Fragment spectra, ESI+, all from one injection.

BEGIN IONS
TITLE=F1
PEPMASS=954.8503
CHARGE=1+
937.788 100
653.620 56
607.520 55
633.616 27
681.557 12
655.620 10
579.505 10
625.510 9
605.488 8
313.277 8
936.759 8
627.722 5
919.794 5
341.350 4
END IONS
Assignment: Best ion formula, uncertain: C61H112NO6+. Observed at 28.8 min.

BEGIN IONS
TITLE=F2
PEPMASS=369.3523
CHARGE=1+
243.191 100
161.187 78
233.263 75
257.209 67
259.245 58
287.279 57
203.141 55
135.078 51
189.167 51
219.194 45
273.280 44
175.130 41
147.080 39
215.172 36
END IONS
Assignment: Ion formula C27H45+; adduct and structure open. This scan alone may not settle the call. Some main peaks are unassigned, so the spectrum may be mixed. Observed at 29.5 min.

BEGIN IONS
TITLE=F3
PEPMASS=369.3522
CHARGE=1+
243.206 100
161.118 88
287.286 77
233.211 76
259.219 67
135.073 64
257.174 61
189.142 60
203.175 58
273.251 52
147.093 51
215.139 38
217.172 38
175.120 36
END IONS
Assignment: Ion formula C27H45+; adduct and structure open. This scan alone may not settle the call. Some main peaks are unassigned, so the spectrum may be mixed. Observed at 28.7 min.

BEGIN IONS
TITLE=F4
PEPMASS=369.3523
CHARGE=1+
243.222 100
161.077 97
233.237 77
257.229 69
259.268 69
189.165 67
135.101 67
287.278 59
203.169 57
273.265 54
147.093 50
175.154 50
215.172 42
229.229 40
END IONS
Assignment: Ion formula C27H45+; adduct and structure open. This scan alone may not settle the call. Some main peaks are unassigned, so the spectrum may be mixed. Observed at 29.4 min.

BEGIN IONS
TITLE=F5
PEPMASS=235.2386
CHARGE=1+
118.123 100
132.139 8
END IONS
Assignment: Best ion formula, uncertain: C12H31N2O2+. (p = 0.67). Observed at 29.6 min.
Annotated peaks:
132.139: C7H18NO+
118.123: C6H16NO+

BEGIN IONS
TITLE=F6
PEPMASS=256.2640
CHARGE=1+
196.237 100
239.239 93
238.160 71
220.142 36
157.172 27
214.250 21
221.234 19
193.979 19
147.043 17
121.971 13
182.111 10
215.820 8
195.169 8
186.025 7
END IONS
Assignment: Best ion formula, uncertain: C16H34NO+. Some main peaks are unassigned, so the spectrum may be mixed. Observed at 29.4 min.

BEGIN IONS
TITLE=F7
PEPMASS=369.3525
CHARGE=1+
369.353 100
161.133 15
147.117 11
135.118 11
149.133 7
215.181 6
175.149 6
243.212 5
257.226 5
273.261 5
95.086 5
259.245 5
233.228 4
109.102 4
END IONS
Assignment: Tentatively Cholesterol, CC(C)CCCC(C)C1CCC2C3CC=C4CC(O)CCC4(C)C3CCC12C (C27H46O, [M+H-H2O]+). Likely class: Steroids and steroid derivatives. (p = 0.59). Observed at 29.7 min.
Annotated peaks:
369.353: C27H45+ (precursor)
257.226: C19H29+
243.212: C18H27+
233.228: C17H29+
175.149: C13H19+
161.133: C12H17+
149.133: C11H17+
147.117: C11H15+
135.118: C10H15+
109.102: C8H13+
95.086: C7H11+
Chance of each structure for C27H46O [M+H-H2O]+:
Cholesterol, CC(C)CCCC(C)C1CCC2C3CC=C4CC(O)CCC4(C)C3CCC12C 0.59
none of these 0.41

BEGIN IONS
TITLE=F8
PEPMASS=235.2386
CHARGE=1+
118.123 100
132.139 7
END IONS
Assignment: Best ion formula, uncertain: C12H31N2O2+. (p = 0.81). Observed at 29.5 min.
Annotated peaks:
132.139: C7H18NO+
118.123: C6H16NO+

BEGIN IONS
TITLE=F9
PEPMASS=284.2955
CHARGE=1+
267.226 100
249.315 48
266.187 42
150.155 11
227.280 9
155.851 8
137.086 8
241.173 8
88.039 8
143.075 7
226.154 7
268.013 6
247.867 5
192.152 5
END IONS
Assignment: Best ion formula, uncertain: C18H38NO+. Some main peaks are unassigned, so the spectrum may be mixed. Observed at 29.7 min.

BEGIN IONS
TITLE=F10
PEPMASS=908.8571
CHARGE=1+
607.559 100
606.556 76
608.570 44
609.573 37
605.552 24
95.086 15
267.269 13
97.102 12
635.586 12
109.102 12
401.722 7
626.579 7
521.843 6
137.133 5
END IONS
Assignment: Best ion formula, uncertain: C57H112NO6+. The selected precursor is its M+2 isotope peak. Observed at 29.6 min.

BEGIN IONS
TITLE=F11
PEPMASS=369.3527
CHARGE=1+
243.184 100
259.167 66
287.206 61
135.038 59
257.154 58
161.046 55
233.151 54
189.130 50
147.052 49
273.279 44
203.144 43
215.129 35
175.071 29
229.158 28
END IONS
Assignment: Ion formula C27H45+; adduct and structure open. This scan alone may not settle the call. Some main peaks are unassigned, so the spectrum may be mixed. Observed at 29.0 min.

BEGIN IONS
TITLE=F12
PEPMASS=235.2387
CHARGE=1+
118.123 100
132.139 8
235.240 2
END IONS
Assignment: Best ion formula, uncertain: C12H31N2O2+. (p = 0.81). Observed at 29.1 min.
Annotated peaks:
235.240: C12H31N2O2+ (precursor)
132.139: C7H18NO+
118.123: C6H16NO+

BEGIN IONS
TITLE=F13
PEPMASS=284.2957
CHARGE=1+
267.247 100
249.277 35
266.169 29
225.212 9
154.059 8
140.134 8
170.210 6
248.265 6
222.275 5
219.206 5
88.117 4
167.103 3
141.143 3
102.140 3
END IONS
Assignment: Best ion formula, uncertain: C18H38NO+. Some main peaks are unassigned, so the spectrum may be mixed. Observed at 29.3 min.

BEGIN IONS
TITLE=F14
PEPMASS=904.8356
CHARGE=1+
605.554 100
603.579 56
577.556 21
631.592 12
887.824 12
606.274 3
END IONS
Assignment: Ion formula C57H110NO6+; adduct and structure open. Observed at 28.8 min.

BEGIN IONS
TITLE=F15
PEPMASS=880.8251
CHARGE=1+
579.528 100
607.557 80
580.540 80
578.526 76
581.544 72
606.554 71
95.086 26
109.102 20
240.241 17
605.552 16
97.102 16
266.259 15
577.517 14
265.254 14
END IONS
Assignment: Ion formula C55H108NO6+; adduct and structure open. The selected precursor is its M+2 isotope peak. Observed at 28.9 min.

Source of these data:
Sample origin: Homo sapiens
Acquired on: LTQ Orbitrap Velos
Sample metadata: strain: HEK293T-ACE2; treatment: SARS-CoV-2 infection (USA-WA1/2020); material: cells
Dataset: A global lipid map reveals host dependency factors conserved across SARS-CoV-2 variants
